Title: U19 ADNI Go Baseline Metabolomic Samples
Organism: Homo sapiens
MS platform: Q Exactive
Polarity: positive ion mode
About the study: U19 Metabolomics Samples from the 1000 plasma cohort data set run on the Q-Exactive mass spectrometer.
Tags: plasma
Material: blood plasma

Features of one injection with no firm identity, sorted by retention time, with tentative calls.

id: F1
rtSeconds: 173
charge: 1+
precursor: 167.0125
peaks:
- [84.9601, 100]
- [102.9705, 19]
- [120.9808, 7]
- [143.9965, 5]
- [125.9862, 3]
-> Reads as inorganic or metal-containing ion.

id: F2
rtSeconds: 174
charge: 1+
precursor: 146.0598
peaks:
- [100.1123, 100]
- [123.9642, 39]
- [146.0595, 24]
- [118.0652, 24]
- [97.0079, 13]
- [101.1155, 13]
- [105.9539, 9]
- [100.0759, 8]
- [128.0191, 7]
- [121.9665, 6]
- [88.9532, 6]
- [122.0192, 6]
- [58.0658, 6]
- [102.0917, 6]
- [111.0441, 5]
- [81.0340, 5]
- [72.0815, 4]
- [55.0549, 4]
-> Ion formula probably C9H8NO+. Much of the strong signal is not assigned to this ion.

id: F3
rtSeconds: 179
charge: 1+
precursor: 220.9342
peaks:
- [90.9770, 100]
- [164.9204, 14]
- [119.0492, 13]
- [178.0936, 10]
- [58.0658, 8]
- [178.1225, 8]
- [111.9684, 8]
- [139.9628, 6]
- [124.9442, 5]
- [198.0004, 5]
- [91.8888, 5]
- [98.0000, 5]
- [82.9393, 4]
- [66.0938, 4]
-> Reads as inorganic or metal-containing ion.

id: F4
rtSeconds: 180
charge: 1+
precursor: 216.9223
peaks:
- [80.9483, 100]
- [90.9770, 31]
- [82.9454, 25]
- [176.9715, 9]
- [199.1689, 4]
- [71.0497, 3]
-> Probably not a sample metabolite as such: salt cluster ion, C2O2ClF3Na3+.

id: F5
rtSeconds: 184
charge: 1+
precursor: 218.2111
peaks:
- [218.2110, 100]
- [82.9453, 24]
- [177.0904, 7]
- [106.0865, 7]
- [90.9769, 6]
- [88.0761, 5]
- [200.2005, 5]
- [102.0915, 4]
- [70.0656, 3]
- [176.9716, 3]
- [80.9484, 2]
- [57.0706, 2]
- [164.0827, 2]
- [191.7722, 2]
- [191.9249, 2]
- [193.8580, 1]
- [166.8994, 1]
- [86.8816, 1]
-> Composition C12H28NO2+; not identified further.

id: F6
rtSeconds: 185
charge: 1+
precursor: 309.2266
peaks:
- [59.0498, 100, "C3H7O+"]
- [117.0911, 14, "C6H13O2+"]
- [90.9771, 13]
- [106.9509, 9]
- [164.9204, 7]
- [249.1564, 7]
- [57.0342, 5, "C3H5O+"]
- [82.9453, 5]
- [96.9221, 5]
- [145.0436, 5]
- [60.0531, 4]
- [80.9483, 4]
-> Tentatively PPG (5), CC(O)COC(C)COC(C)COC(C)COC(C)CO (C15H32O6, [M+H]+). Class: Organooxygen compounds. This scan alone may not settle the call.
Ranked candidates for C15H32O6 [M+H]+: 0.53 PPG (5), CC(O)COC(C)COC(C)COC(C)COC(C)CO | 0.06 CC(O)COC(C)COCC(C)OCC(C)OCC(C)O | 0.41 other

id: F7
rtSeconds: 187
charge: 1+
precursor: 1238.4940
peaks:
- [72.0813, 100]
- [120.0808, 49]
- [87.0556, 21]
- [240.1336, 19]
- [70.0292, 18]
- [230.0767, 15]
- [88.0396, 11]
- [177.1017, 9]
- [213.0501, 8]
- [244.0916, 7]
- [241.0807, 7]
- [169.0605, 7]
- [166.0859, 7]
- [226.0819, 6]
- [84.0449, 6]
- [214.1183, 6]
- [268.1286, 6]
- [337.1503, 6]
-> Low-mass fragments fit 169.0605 C7H9N2O3+, 120.0808 C8H10N+, 88.0396 C3H6NO2+, 87.0556 C3H7N2O+, 84.0449 C4H6NO+. Possible markers: 120.0808 (phenylalanine immonium). Formula: undetermined. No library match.

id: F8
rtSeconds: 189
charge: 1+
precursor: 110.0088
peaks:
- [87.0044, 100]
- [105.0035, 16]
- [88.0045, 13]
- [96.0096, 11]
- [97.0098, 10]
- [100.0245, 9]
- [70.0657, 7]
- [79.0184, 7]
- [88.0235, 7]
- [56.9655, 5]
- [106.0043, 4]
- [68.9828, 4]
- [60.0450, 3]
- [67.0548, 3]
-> Probably not a sample metabolite as such: magnesium adduct ion, MgC3H4NO2+.

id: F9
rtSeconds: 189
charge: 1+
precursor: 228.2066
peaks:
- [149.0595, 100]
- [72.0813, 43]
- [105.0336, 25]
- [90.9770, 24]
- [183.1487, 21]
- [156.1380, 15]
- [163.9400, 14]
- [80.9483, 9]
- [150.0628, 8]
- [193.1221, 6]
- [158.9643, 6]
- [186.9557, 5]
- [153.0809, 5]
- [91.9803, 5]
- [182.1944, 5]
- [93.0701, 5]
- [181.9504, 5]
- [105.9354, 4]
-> Ion formula probably C12H26N3O+. This spectrum alone may not be enough to confirm it.

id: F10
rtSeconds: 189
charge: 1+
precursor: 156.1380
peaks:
- [72.0813, 100, "C4H10N+ (C5H8O lost)"]
- [125.0024, 36]
- [106.9921, 34]
- [97.0079, 19]
- [57.0706, 15, "C4H9+ (C5H9NO lost)"]
- [78.9976, 6]
- [73.0847, 6]
- [55.0550, 3]
-> C9H18NO+; most likely C9H17NO as [M+H]+. No structure assigned.

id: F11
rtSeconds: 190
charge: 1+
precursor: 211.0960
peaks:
- [149.0595, 100, "C9H9O2+ (*CCOC(=O)c1ccccc1)"]
- [105.0337, 51, "C7H5O+ benzoyl"]
- [150.0628, 12]
- [107.0857, 5, "C8H11+"]
- [106.0369, 5]
- [80.9483, 4]
- [95.0495, 4]
-> Likely 2-(2-Hydroxyethoxy)ethyl benzoate, O=C(OCCOCCO)c1ccccc1 (C11H14O4, [M+H]+). Class: Benzene and substituted derivatives.
Ranked candidates for C11H14O4 [M+H]+: 0.75 2-(2-Hydroxyethoxy)ethyl benzoate, O=C(OCCOCCO)c1ccccc1 | 0.25 other

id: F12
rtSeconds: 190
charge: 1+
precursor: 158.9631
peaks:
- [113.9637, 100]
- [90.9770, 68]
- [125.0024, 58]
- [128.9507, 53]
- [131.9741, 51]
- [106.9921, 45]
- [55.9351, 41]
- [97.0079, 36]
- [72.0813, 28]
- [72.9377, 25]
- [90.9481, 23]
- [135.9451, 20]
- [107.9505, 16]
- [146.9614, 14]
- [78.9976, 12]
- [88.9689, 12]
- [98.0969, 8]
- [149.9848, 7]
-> Reads as inorganic or metal-containing ion.

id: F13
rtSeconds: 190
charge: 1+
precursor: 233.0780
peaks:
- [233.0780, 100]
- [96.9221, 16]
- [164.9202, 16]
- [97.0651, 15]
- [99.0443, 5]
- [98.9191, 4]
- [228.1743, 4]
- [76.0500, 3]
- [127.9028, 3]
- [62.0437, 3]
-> Composition C11H14NaO4+; not identified further. This ion alone may not settle the call.

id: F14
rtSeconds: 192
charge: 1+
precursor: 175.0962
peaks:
- [115.0754, 100, "C6H11O2+ (*CCCCC(=O)OC)"]
- [111.0441, 91, "C6H7O2+ (C2H8O2 lost)"]
- [129.0546, 47, "C6H9O3+ (C2H6O lost)"]
- [143.0700, 39, "C7H11O3+ (CH4O lost)"]
- [125.0023, 31]
- [55.0549, 22, "C4H7+"]
- [161.0805, 21, "C7H13O4+ (CH2 lost)"]
- [106.9921, 19]
- [128.9508, 16]
- [83.0496, 15, "C5H7O+ (C3H8O3 lost)"]
- [73.0653, 13, "C4H9O+"]
- [158.0026, 12]
- [116.0788, 11]
- [97.0650, 10, "C6H9O+ (C2H6O3 lost)"]
- [97.0080, 9]
- [151.9375, 8]
- [146.9612, 7]
- [130.0578, 7]
-> Likely Dimethyl adipate, COC(=O)CCCCC(=O)OC (C8H14O4, [M+H]+). Class: Fatty Acyls.
Ranked candidates for C8H14O4 [M+H]+: 0.76 Dimethyl adipate, COC(=O)CCCCC(=O)OC | 0.24 other

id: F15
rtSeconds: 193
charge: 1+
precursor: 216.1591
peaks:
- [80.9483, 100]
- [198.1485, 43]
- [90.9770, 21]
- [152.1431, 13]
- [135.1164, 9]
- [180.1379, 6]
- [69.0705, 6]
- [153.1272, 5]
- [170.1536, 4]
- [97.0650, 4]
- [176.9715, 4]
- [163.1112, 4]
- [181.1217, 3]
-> Composition C11H22NO3+; not identified further. Much of the strong signal is not assigned to this ion.

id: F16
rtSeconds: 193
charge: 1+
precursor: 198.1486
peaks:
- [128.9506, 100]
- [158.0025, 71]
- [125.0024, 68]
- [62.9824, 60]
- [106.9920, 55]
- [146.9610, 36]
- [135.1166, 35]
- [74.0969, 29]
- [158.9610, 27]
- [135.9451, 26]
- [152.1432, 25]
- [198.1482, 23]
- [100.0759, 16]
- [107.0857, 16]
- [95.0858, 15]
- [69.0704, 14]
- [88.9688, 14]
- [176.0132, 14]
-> Ion formula probably C11H20NO2+. This scan alone may not settle the call. Much of the strong signal is not assigned to this ion.

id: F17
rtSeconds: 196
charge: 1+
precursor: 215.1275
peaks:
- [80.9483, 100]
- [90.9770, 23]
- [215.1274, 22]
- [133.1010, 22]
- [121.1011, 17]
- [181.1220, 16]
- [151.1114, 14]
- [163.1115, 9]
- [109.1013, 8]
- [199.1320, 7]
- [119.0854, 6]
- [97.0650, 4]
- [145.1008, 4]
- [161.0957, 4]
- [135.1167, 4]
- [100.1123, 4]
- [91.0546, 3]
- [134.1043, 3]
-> Ion formula probably C11H19O4+. Much of the strong signal is not assigned to this ion.

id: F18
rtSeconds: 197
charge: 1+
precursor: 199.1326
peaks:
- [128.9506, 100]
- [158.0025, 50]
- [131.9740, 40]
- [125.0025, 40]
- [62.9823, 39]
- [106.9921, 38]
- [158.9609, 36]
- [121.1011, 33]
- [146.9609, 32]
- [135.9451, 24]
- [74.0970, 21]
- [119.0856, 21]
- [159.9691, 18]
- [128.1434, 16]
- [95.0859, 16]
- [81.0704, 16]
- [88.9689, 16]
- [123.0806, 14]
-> C11H19O3+; most likely C11H18O3 as [M+H]+. No structure assigned. Much of the strong signal is not assigned to this ion.

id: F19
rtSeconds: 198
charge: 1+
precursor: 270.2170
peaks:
- [210.1848, 100, "C13H24NO+ (CH4N2O lost)"]
- [227.2114, 18, "C13H27N2O+ (HNCO lost)"]
- [211.1881, 14]
- [135.0027, 12]
- [80.9482, 5]
-> C14H28N3O2+; most likely C14H27N3O2 as [M+H]+. No structure assigned.

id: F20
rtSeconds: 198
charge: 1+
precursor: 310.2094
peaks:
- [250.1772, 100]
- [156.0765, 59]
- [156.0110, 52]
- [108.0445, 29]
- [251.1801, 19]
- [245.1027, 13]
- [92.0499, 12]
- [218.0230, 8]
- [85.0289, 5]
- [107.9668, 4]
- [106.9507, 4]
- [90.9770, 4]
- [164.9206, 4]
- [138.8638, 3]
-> Low-mass fragments fit 108.0445 C6H6NO+, 92.0499 C6H6N+. Formula: undetermined. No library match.

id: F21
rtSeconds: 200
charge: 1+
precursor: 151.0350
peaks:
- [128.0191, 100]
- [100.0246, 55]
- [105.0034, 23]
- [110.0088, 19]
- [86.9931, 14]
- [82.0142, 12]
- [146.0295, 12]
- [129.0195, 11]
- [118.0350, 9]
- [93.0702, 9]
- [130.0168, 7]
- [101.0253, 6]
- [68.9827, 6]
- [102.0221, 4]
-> Probably not a sample metabolite as such: magnesium adduct ion, MgC5H7N2O2+.

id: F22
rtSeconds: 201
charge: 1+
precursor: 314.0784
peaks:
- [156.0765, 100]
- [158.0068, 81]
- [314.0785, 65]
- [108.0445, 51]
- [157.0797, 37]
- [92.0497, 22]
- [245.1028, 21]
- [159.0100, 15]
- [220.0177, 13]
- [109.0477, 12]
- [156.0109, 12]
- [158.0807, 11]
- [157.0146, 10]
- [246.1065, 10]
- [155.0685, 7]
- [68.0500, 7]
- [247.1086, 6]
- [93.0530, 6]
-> Low-mass fragments fit 156.0765 C6H10N3O2+, 108.0445 C6H6NO+, 92.0497 C6H6N+. Formula: undetermined. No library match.

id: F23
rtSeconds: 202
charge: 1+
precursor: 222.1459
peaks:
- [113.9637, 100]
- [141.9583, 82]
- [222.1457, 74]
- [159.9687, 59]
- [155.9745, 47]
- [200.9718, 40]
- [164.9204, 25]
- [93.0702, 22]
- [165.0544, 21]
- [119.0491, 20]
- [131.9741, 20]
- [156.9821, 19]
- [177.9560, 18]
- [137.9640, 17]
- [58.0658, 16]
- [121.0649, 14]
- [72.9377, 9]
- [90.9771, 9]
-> Composition C11H21NNaO2+; not identified further. This ion alone may not settle the call. Much of the strong signal is not assigned to this ion.

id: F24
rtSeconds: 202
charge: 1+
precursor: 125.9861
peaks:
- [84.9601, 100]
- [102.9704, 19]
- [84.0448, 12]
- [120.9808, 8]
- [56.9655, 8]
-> Probably not a sample metabolite as such: calcium adduct ion, CaC3H4NO2+.

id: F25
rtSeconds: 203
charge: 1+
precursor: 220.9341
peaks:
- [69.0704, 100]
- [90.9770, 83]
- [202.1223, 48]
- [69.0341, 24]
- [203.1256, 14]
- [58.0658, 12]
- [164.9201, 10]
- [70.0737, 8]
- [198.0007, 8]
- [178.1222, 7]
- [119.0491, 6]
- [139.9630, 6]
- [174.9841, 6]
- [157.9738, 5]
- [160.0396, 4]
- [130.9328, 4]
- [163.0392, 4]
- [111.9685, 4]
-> Reads as inorganic or metal-containing ion. This scan alone may not settle the call.
